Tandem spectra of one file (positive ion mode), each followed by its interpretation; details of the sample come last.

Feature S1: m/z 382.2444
strong (>30%): 110.0711 [C5H8N3+] 269.1087
medium (5-30%): 83.0605 [C4H7N2+] 86.0963 [C5H12N+] 152.0315 166.0615 [C7H8N3O2+] 170.0425 178.1339 [C10H16N3+] 223.1557 [C11H19N4O+ (C7H13NO3 lost)] 234.1244 [C14H18O3+•] 251.1497 [C12H19N4O2+ (C6H13NO2 lost)] 253.1525 [C11H19N5O2+•] 269.1608 [C12H21N4O3+ (C6H11NO lost)] 283.1243
weak (<5%): 89.8865 126.1200 140.0677 364.1886
Assignment: Tentatively CCC(C)C(N)C(=O)NC(Cc1cnc[nH]1)C(=O)NC(CC(C)C)C(=O)O or a related isomer (C18H31N5O4, [M+H]+). Class: Polypeptides. (p = 0.52) The spectrum may be mixed. Retention 375 s. Collision energy 50.
Chance of each structure for C18H31N5O4 [M+H]+: CC(C)CC(N)C(=O)NC(Cc1cnc[nH]1)C(=O)NC(CC(C)C)C(=O)O: 0.15; CCC(C)C(NC(=O)C(Cc1cnc[nH]1)NC(=O)C(N)CC(C)C)C(=O)O: 0.09; CCC(C)C(N)C(=O)NC(Cc1cnc[nH]1)C(=O)NC(CC(C)C)C(=O)O: 0.05; CCC(C)C(N)C(=O)NC(Cc1cnc[nH]1)C(=O)NC(C(=O)O)C(C)CC: 0.04; not listed: 0.67

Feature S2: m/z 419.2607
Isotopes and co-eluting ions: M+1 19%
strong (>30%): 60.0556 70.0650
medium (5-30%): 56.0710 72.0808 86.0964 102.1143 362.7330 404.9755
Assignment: By mass alone: 86.0964 C5H12N+, 72.0808 C4H10N+, 70.0650 C4H8N+. No confident formula. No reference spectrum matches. Retention 375 s. Collision energy 50.

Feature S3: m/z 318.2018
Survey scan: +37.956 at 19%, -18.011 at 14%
strong (>30%): 70.0651 [C4H8N+] 72.0807 [C4H10N+] 86.0966 [C5H12N+] 173.1284 [C8H17N2O2+ (C6H11NO3 lost)]
medium (5-30%): 253.1143
Assignment: Tentatively Val-Val-Thr, CC(C)C(N)C(=O)NC(C(=O)NC(C(=O)O)C(C)O)C(C)C or a related isomer (C14H27N3O5, [M+H]+). A better scan would help confirm this. (p = 0.50). Retention 375 s. Collision energy 50.
Chance of each structure for C14H27N3O5 [M+H]+: Val-Val-Thr, CC(C)C(N)C(=O)NC(C(=O)NC(C(=O)O)C(C)O)C(C)C: 0.06; Thr-Val-Val, CC(C)C(NC(=O)C(NC(=O)C(N)C(C)O)C(C)C)C(=O)O: 0.06; CC(C)C(N)C(=O)NC(CCO)C(=O)NC(C(=O)O)C(C)C (in silico): 0.03; not listed: 0.85

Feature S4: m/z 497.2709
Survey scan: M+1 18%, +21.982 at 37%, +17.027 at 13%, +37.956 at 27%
strong (>30%): 70.0650 [C4H8N+] 127.0864 [C6H11N2O+]
medium (5-30%): 72.0808 [C4H10N+] 155.0813 [C7H11N2O2+] 169.1345 187.1080 [C8H15N2O3+]
weak (<5%): 78.0368
Assignment: Tentatively CC(NC(=O)C1CCCN1C(=O)CNC(=O)C(NC(=O)C1CCCN1C(=O)CN)C(C)C)C(=O)O or a related isomer (C22H36N6O7, [M+H]+). Class: Polypeptides. (p = 0.55). Retention 375 s. Collision energy 50.
Chance of each structure for C22H36N6O7 [M+H]+: CC(NC(=O)C1CCCN1C(=O)CNC(=O)C(NC(=O)C1CCCN1C(=O)CN)C(C)C)C(=O)O: 0.55; not listed: 0.45

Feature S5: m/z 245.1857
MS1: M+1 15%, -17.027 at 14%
strong (>30%): 86.0963 [C5H12N+ (C7H13NO3 lost)]
medium (5-30%): 69.0697 [C5H9+ (C7H16N2O3 lost)] 70.0651 [C4H8N+ (C8H17NO3 lost)]
weak (<5%): 86.0601
Assignment: Tentatively H-Leu-Ile-OH, CCC(C)C(NC(=O)C(N)CC(C)C)C(=O)O or a related isomer (C12H24N2O3, [M+H]+). Class: Carboxylic acids and derivatives. (p = 0.58). Retention 375 s. Collision energy 50.

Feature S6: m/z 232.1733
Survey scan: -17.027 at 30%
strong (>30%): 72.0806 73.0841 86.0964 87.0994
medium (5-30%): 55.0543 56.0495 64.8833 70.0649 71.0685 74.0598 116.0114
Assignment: Tentatively ValylIsoleucine, CCC(C)C(NC(=O)C(N)C(C)C)C(=O)O or a related isomer (C11H22N2O3, [M+H]+). Class: Carboxylic acids and derivatives. The selected precursor is its M+1 isotope peak. (p = 0.51). Retention 376 s. Collision energy 50.

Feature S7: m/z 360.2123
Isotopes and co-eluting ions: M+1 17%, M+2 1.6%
strong (>30%): 72.0806 [C4H10N+] 84.0442 [C4H6NO+] 86.0963 [C5H12N+] 183.1127 [C9H15N2O2+ (C7H15NO4 lost)]
medium (5-30%): 55.0541 [C4H7+] 69.0697 [C5H9+] 102.0549 [C4H8NO2+] 118.0862 [C5H12NO2+] 129.0660 [C5H9N2O2+] 132.1016 [C6H14NO2+] 138.0910 [C8H12NO+] 156.1018 [C8H14NO2+] 197.1283 [C10H17N2O2+ (C6H13NO4 lost)] 201.1232 [C9H17N2O3+ (C7H13NO3 lost)] 215.1390 [C10H19N2O3+ (C6H11NO3 lost)]
Assignment: Tentatively Glu-Val-Leu, CC(C)CC(NC(=O)C(NC(=O)C(N)CCC(=O)O)C(C)C)C(=O)O or a related isomer (C16H29N3O6, [M+H]+). (p = 0.52). Retention 377 s. Collision energy 50.
Chance of each structure for C16H29N3O6 [M+H]+: Glu-Val-Ile, CCC(C)C(NC(=O)C(NC(=O)C(N)CCC(=O)O)C(C)C)C(=O)O: 0.30; Glu-Val-Leu, CC(C)CC(NC(=O)C(NC(=O)C(N)CCC(=O)O)C(C)C)C(=O)O: 0.10; not listed: 0.60

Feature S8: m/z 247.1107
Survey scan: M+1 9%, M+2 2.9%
strong (>30%): 70.0650 [C4H8N+ (C6H11NO3S lost)]
weak (<5%): 56.0494 116.0704
Assignment: [M+H]+ of C10H18N2O3S; probably Methionylproline, CSCCC(N)C(=O)N1CCCC1C(=O)O or a near isomer. Class: Carboxylic acids and derivatives. (p = 0.73). Retention 377 s. Collision energy 50.
Chance of each structure for C10H18N2O3S [M+H]+: Methionylproline, CSCCC(N)C(=O)N1CCCC1C(=O)O: 0.73; Prolyl-Methionine, CSCCC(NC(=O)C1CCCN1)C(=O)O: 0.04; not listed: 0.23

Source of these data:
Source: Escherichia coli
Acquired on: Thermo Orbitrap Exploris 240
Sample metadata: treatment: untreated growth control; time: 4 h; strain: clinical isolate; material: culture supernatant
Project: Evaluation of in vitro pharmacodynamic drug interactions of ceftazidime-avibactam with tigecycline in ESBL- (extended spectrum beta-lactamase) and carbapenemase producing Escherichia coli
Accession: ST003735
